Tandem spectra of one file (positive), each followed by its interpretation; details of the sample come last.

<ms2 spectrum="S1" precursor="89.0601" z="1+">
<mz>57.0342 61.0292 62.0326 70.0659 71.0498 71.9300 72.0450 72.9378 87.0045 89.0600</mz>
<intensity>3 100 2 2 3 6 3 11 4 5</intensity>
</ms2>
C4H9O2+; most likely C4H8O2 as [M+H]+. No structure assigned. Observed at 21.9 min. CE 55.
Peaks: 89.0600 = precursor; 61.0292 = C2H5O2+ (loss of C2H4)
Candidates for C4H8O2 [M+H]+, with the chance of each: Ethyl acetate, CCOC(C)=O: 0.24; 2-methyloxetan-2-ol, CC1(O)CCO1: 0.05; 2-methoxy-3-methyloxirane, COC1OC1C: 0.04; something else: 0.67

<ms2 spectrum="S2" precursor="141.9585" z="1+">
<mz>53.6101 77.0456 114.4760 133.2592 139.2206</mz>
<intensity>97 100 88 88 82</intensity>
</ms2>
Likely inorganic or metal-containing ion. A better scan would help confirm this. Observed at 21.9 min. CE 55.

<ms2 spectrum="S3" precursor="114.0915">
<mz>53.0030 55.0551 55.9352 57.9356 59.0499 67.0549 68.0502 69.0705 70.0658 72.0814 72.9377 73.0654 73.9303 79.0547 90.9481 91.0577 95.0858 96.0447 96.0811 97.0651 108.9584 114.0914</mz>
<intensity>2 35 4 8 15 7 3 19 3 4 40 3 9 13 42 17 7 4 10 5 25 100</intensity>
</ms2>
C6H12NO+; most likely C6H11NO as [M+H]+. No structure assigned. The spectrum may be mixed. Observed at 21.9 min. CE 55.

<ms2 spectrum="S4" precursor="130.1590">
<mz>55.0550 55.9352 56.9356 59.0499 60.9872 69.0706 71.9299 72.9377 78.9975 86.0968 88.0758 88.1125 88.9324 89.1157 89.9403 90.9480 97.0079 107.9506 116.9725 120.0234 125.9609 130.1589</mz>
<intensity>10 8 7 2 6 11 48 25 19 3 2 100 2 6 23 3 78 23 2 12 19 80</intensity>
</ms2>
The ion is C8H20N+. Much of the strong signal is not assigned to this ion. Observed at 22.0 min. CE 55.

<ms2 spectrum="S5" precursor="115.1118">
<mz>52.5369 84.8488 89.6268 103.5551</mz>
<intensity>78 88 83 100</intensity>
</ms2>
Tentative composition C7H15O+. A better scan would help confirm this. Much of the strong signal is not assigned to this ion. Observed at 22.0 min. CE 55.

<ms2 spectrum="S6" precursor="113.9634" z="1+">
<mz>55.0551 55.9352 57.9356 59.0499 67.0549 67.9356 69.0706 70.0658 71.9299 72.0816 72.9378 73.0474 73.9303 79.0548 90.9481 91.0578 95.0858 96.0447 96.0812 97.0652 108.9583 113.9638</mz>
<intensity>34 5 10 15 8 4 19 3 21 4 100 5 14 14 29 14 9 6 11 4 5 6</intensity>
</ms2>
No confident formula. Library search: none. The spectrum may be mixed. Observed at 22.0 min. CE 55.

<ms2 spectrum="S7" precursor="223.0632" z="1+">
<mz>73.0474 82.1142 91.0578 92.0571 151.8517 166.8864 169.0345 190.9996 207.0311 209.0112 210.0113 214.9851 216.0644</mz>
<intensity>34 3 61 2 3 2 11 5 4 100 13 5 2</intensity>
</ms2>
Likely metal adduct ion. Observed at 22.0 min. CE 55.

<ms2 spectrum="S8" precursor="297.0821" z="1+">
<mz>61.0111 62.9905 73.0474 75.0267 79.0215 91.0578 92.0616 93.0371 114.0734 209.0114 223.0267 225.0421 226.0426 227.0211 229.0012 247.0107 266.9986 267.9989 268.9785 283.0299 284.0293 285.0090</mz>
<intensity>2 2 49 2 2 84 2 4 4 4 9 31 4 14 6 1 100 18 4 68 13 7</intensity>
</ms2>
Likely siloxane background ion. Observed at 22.0 min. CE 55.

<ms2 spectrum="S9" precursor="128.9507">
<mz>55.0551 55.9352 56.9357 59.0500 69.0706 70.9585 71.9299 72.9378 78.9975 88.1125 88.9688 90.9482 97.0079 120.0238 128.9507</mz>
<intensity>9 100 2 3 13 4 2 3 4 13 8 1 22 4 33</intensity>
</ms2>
Likely iron adduct ion: FeC2H3NO2+. Observed at 22.0 min. CE 55.

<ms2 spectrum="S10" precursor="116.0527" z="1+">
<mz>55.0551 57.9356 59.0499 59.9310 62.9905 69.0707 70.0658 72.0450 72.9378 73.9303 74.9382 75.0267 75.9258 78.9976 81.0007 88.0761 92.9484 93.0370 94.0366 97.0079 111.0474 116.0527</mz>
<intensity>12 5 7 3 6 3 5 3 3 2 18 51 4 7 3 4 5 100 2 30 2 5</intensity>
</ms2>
Tentative composition C5H10NS+. Much of the strong signal is not assigned to this ion. Observed at 22.0 min. CE 55.

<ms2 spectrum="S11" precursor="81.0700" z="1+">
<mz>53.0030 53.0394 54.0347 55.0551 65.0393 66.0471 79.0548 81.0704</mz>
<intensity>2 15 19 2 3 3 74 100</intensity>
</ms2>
The ion is C6H9+. Observed at 22.1 min. CE 55.

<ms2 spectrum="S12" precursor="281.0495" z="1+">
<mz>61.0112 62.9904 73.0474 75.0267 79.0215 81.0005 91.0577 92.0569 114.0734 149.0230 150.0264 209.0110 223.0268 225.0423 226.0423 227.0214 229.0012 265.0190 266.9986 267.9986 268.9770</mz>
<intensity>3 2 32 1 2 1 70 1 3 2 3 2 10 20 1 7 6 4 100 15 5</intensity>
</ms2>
Likely siloxane background ion. Observed at 22.1 min. CE 55.

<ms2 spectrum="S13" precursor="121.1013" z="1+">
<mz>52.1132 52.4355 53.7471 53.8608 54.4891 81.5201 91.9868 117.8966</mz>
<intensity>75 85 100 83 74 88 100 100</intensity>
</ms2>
The ion is C9H13+. A better scan would help confirm this. Much of the strong signal is not assigned to this ion. Observed at 22.1 min. CE 55.

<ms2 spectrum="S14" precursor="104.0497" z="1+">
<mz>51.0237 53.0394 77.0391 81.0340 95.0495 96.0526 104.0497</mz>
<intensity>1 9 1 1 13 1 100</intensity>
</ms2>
The ion is C7H6N+. Observed at 22.1 min. CE 55.

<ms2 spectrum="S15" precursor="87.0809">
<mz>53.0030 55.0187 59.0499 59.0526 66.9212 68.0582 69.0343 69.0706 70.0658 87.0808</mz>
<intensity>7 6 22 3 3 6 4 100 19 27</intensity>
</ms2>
Losses from the precursor: H2O to 69.0706, C2H4 to 59.0499. No confident formula. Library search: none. Observed at 22.1 min. CE 55.

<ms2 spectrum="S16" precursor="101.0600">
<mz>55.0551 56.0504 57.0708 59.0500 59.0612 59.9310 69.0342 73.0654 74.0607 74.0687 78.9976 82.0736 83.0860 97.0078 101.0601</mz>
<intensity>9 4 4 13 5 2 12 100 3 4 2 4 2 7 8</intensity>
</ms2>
Tentative composition C5H9O2+. Observed at 22.1 min. CE 55.
Peaks: 101.0601 = precursor; 73.0654 = C4H9O+ (loss of CO); 69.0342 = C4H5O+ (loss of CH4O); 59.0500 = C3H7O+ (loss of C2H2O); 55.0551 = C4H7+ (loss of CH2O2)
Candidates for C5H8O2 [M+H]+, with the chance of each: Acetylacetone, CC(=O)CC(C)=O: 0.29; something else: 0.71

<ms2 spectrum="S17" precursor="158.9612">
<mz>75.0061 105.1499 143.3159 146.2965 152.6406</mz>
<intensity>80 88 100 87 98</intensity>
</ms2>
Likely inorganic or metal-containing ion. A better scan would help confirm this. Observed at 22.2 min. CE 55.

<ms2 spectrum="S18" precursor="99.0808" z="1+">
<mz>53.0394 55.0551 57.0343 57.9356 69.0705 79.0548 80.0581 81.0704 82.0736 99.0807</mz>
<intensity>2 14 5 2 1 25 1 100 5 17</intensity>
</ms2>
C6H11O+; most likely C6H10O as [M+H]+. No structure assigned. Observed at 22.3 min. CE 55.
Peaks: 99.0807 = precursor; 81.0704 = C6H9+ (loss of H2O); 57.0343 = C3H5O+ (loss of C3H6); 55.0551 = C4H7+ (loss of C2H4O)
Candidates for C6H10O [M+H]+, with the chance of each: Cyclohexanone, O=C1CCCCC1: 0.25; 3-methylcyclopentanone, CC1CCC(=O)C1: 0.08; 4-hexen-3-one, CC=CC(=O)CC: 0.07; something else: 0.60

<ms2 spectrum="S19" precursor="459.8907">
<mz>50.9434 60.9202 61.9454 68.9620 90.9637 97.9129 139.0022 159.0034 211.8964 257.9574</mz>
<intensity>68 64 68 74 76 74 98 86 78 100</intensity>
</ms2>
Likely inorganic or metal-containing ion. Observed at 22.4 min. CE 55.

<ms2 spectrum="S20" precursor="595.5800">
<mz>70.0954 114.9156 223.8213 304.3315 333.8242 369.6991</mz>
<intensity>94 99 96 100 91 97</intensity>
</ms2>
Likely inorganic or metal-containing ion. Observed at 22.7 min. CE 55.

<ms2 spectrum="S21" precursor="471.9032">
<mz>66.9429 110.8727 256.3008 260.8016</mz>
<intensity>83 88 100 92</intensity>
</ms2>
Likely inorganic or metal-containing ion. Observed at 23.7 min. CE 55.

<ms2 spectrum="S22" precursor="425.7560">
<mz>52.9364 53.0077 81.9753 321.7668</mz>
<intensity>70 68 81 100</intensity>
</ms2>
Likely inorganic or metal-containing ion. Observed at 23.8 min. CE 55.

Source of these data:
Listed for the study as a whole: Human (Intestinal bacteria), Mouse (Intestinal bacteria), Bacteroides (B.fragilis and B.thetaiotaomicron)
Acquired on: Thermo Q-Exactive HF
This injection: method: Fmoc-derivatization-LC-HRMS; material: culture medium supernatant; time: 24 h; treatment: 13C-labelled inulin tracer
Data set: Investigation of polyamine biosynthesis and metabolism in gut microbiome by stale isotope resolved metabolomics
